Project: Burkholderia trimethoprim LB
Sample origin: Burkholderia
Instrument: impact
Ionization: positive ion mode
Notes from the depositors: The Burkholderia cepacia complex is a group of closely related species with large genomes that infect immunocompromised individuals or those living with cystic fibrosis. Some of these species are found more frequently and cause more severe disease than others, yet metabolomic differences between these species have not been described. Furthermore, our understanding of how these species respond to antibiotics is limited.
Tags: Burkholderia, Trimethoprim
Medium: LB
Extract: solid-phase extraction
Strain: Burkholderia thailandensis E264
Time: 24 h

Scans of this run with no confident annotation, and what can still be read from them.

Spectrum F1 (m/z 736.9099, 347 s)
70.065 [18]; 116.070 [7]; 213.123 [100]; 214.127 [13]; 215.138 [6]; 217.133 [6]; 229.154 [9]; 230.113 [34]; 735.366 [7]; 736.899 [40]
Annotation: Fragments with one fitting formula: 116.070 C5H10NO2+, 70.065 C4H8N+. Commonly read as 70.065 (proline immonium), though other structures fit.

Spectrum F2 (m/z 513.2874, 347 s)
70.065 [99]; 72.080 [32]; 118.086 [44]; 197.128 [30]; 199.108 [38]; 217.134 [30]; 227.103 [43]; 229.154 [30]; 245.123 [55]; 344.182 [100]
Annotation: Fragments with one fitting formula: 118.086 C5H12NO2+, 72.080 C4H10N+, 70.065 C4H8N+. Commonly read as 70.065 (proline immonium), though other structures fit.

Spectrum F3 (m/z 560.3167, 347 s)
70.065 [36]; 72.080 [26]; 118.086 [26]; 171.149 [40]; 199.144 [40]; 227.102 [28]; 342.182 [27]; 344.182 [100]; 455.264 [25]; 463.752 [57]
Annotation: Fragments with one fitting formula: 171.149 C9H19N2O+, 118.086 C5H12NO2+, 72.080 C4H10N+, 70.065 C4H8N+. Commonly read as 70.065 (proline immonium), though other structures fit.

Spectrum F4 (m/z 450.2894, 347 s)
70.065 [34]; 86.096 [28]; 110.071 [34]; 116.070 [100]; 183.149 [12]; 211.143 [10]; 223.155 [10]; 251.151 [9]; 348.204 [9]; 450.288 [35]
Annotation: Fragments with one fitting formula: 116.070 C5H10NO2+, 110.071 C5H8N3+, 86.096 C5H12N+, 70.065 C4H8N+. Commonly read as 110.071 (histidine immonium), 86.096 (leucine or isoleucine immonium), 70.065 (proline immonium), though other structures fit.

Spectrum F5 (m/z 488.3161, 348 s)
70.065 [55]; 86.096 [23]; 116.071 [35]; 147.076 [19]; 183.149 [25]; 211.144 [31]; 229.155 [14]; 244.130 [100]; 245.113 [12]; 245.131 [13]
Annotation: Fragments with one fitting formula: 147.076 C5H11N2O3+, 116.071 C5H10NO2+, 86.096 C5H12N+, 70.065 C4H8N+. Commonly read as 86.096 (leucine or isoleucine immonium), 70.065 (proline immonium), though other structures fit.

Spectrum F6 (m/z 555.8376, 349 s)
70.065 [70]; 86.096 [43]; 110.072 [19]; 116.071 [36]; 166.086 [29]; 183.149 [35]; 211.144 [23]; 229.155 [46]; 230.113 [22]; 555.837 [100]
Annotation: Fragments with one fitting formula: 166.086 C9H12NO2+, 116.071 C5H10NO2+, 86.096 C5H12N+, 70.065 C4H8N+. Commonly read as 86.096 (leucine or isoleucine immonium), 70.065 (proline immonium), though other structures fit.

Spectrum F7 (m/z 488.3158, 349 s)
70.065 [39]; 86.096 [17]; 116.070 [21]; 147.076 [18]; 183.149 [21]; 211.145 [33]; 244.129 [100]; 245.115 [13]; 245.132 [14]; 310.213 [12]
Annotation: Fragments with one fitting formula: 147.076 C5H11N2O3+, 116.070 C5H10NO2+, 86.096 C5H12N+, 70.065 C4H8N+. Commonly read as 86.096 (leucine or isoleucine immonium), 70.065 (proline immonium), though other structures fit.

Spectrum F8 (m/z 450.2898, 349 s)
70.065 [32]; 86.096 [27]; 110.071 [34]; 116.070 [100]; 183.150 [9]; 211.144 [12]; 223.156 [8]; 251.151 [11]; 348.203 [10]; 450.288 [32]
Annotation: Fragments with one fitting formula: 116.070 C5H10NO2+, 86.096 C5H12N+, 70.065 C4H8N+. Commonly read as 86.096 (leucine or isoleucine immonium), 70.065 (proline immonium), though other structures fit.
